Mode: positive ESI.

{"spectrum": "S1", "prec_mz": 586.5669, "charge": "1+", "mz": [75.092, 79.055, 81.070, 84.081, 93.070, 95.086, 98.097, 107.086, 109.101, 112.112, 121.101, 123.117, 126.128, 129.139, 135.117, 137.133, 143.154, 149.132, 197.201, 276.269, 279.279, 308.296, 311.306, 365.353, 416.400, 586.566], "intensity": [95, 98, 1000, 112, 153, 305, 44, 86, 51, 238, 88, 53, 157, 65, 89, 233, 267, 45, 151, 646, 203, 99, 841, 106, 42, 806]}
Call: By mass alone: 143.154 C8H19N2+, 137.133 C10H17+, 135.117 C10H15+, 129.139 C7H17N2+, 126.128 C8H16N+, 123.117 C9H15+, 112.112 C7H14N+, 109.101 C8H13+, 107.086 C8H11+, 95.086 C7H11+, 93.070 C7H9+, 84.081 C5H10N+, 81.070 C6H9+, 79.055 C6H7+, 75.092 C3H11N2+. Formula: undetermined. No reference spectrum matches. tR 13.1 min.

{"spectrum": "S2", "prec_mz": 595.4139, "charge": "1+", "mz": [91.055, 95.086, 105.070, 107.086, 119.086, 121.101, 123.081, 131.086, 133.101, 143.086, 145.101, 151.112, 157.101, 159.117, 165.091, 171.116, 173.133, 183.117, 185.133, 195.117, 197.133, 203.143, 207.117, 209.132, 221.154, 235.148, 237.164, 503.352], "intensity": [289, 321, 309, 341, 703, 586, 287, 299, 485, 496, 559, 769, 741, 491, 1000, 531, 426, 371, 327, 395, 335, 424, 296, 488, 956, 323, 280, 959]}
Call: By mass alone: 173.133 C13H17+, 159.117 C12H15+, 157.101 C12H13+, 143.086 C11H11+, 131.086 C10H11+, 123.081 C8H11O+, 119.086 C9H11+, 107.086 C8H11+, 105.070 C8H9+, 95.086 C7H11+, 91.055 C7H7+. Formula: undetermined. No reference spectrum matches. tR 12.2 min.

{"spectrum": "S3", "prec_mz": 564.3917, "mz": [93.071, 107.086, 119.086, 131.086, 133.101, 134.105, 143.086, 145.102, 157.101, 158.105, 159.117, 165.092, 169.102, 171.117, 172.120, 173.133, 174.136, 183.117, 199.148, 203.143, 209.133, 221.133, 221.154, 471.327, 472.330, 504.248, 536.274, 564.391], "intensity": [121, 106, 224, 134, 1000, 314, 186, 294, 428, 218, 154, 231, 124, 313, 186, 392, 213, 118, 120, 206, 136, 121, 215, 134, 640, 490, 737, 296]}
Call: Ion formula probably C40H51O2+. What was isolated is the M+1 isotope of that ion. tR 12.0 min.

{"spectrum": "S4", "prec_mz": 401.3410, "charge": "1+", "mz": [79.055, 81.070, 93.070, 95.086, 97.101, 105.070, 107.086, 109.102, 119.086, 121.101, 123.117, 133.101, 135.116, 145.101, 147.117, 157.101, 159.117, 161.096, 163.112, 163.149, 173.133, 175.112, 211.149, 215.145, 312.298, 365.320, 383.331, 401.341], "intensity": [27, 110, 48, 169, 34, 26, 57, 42, 27, 29, 31, 50, 28, 46, 31, 40, 57, 25, 26, 25, 26, 87, 28, 28, 67, 72, 139, 1000], "label": ["C6H7+", "C6H9+", "C7H9+", "C7H11+", "C7H13+", "C8H9+", "C8H11+", "C8H13+", "C9H11+", "", "C9H15+", "", "C10H15+", "", "C11H15+", "C12H13+", "C12H15+", "C11H13O+", "C11H15O+", "C12H19+", "C13H17+", "C12H15O+", "C16H19+ loss of C11H26O2", "C15H19O+ loss of C12H26O", "", "", "C27H43O+ loss of H2O", "C27H45O2+ precursor"]}
Call: Likely 7-Oxocholesterol, CC(C)CCCC(C)C1CCC2C3C(=O)C=C4CC(O)CCC4(C)C3CCC12C or a close isomer (C27H44O2, [M+H]+). tR 12.2 min.
Possible structures for C27H44O2 [M+H]+ (probability): 7-Oxocholesterol, CC(C)CCCC(C)C1CCC2C3C(=O)C=C4CC(O)CCC4(C)C3CCC12C 44% | CC(C)CCCC(C)C1CCC2C3C(=O)C4OC45CCCCC5(C)C3CCC12C 6% | 7-Dehydrocholesterol 5,6-oxide, CC(C)CCCC(C)C1CCC2C3=CC4OC45CC(O)CCC5(C)C3CCC21C 4% | other 46%

{"spectrum": "S5", "prec_mz": 524.4309, "charge": "1+", "mz": [76.040, 79.055, 81.071, 83.086, 93.070, 95.086, 97.065, 97.102, 107.086, 109.101, 111.117, 121.101, 123.117, 135.117, 149.133, 191.179, 205.195, 209.190, 223.206, 284.222, 298.238, 302.232, 316.248], "intensity": [1000, 43, 123, 146, 84, 121, 62, 141, 106, 182, 56, 248, 62, 162, 105, 148, 86, 226, 88, 490, 358, 106, 67], "label": ["C2H6NO2+", "C6H7+", "C6H9+", "C6H11+", "C7H9+", "C7H11+", "C6H9O+", "C7H13+", "C8H11+", "C8H13+", "C8H15+", "", "C9H15+", "C10H15+", "C11H17+", "C14H23+", "C15H25+", "C14H25O+", "C15H27O+", "", "", "", ""]}
Call: Tentatively CCCCC=CCCCCCCCC(=O)OC(CCCCCCC)CCCCCCC(=O)NCC(=O)O or a related isomer (C31H57NO5, [M+H]+). tR 12.7 min.
Possible structures for C31H57NO5 [M+H]+ (probability): CCCCC=CCCCCCCCC(=O)OC(CCCCCCC)CCCCCCC(=O)NCC(=O)O 13% | CCCCCC=CCCCCCCCC(=O)OC(CCCCCC)CCCCCCC(=O)NCC(=O)O 5% | other 82%

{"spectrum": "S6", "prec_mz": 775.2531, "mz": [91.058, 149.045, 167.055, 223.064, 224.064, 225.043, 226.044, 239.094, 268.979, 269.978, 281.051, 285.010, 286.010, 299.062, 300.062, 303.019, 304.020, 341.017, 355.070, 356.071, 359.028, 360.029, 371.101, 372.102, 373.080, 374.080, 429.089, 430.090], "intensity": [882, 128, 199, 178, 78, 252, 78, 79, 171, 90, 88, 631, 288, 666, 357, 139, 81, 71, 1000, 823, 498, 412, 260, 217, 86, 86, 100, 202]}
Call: Reads as siloxane background ion. tR 12.5 min.

{"spectrum": "S7", "prec_mz": 599.4092, "charge": "1+", "mz": [93.070, 95.086, 97.065, 105.070, 109.101, 113.096, 119.086, 121.101, 133.101, 145.101, 147.117, 155.107, 171.117, 314.030], "intensity": [46, 207, 309, 59, 41, 586, 53, 53, 56, 43, 43, 1000, 41, 41], "label": ["C7H9+", "C7H11+", "C6H9O+", "C8H9+", "C8H13+", "C7H13O+", "C9H11+", "", "", "", "C11H15+", "C9H15O2+", "C13H15+", ""]}
Call: Ion formula probably C40H55O4+. tR 11.2 min.

{"spectrum": "S8", "prec_mz": 548.4673, "charge": "1+", "mz": [79.055, 81.070, 82.066, 83.086, 91.055, 93.070, 95.086, 105.070, 109.102, 117.070, 119.086, 123.117, 131.086, 133.101, 145.101, 159.117, 217.195, 243.211, 252.232, 260.237, 278.248, 348.291, 366.300, 466.437, 482.436, 494.435, 512.445, 530.455], "intensity": [219, 595, 155, 174, 137, 191, 619, 154, 490, 160, 166, 252, 237, 185, 120, 211, 92, 290, 827, 1000, 161, 199, 123, 108, 146, 200, 237, 183], "label": ["C6H7+", "C6H9+", "C5H8N+", "C6H11+", "C7H7+", "C7H9+", "C7H11+", "C8H9+", "C8H13+", "C9H9+", "C9H11+", "C9H15+", "C10H11+", "", "", "C12H15+", "C16H25+", "C18H27+", "", "C18H30N+", "C18H32NO+", "C22H38NO2+", "", "", "C33H56NO+ loss of CH6O3", "", "", ""]}
Call: A weak lead: Cer 34:4;O3, C34H61NO4, [M+H]+. tR 12.7 min.

{"spectrum": "S9", "prec_mz": 566.2836, "mz": [75.920, 133.102, 136.860, 157.159, 461.231, 504.253, 530.609, 534.258, 540.558, 566.288], "intensity": [43, 69, 53, 49, 148, 80, 53, 790, 69, 1000], "label": ["", "", "", "C10H21O+", "", "", "", "C28H37N3NaO6+ loss of CH4O", "", "C29H41N3NaO7+ precursor"]}
Call: Ion formula probably C29H41N3NaO7+. tR 11.5 min.

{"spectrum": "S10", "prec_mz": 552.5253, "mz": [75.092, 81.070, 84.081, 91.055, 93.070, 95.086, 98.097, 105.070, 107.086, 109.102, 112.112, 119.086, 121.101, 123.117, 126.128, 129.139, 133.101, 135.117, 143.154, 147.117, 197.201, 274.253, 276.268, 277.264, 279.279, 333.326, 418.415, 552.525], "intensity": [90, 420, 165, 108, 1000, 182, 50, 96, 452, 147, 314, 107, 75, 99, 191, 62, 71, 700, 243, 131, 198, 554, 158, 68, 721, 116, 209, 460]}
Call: By mass alone: 147.117 C11H15+, 143.154 C8H19N2+, 135.117 C10H15+, 129.139 C7H17N2+, 126.128 C8H16N+, 123.117 C9H15+, 119.086 C9H11+, 112.112 C7H14N+, 109.102 C8H13+, 107.086 C8H11+, 105.070 C8H9+, 98.097 C6H12N+, 95.086 C7H11+, 93.070 C7H9+, 91.055 C7H7+, 84.081 C5H10N+, 81.070 C6H9+, 75.092 C3H11N2+. Formula: undetermined. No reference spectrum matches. tR 13.1 min.

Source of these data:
Source given for the study: environmental samples
Instrument: Q Exactive
Preparation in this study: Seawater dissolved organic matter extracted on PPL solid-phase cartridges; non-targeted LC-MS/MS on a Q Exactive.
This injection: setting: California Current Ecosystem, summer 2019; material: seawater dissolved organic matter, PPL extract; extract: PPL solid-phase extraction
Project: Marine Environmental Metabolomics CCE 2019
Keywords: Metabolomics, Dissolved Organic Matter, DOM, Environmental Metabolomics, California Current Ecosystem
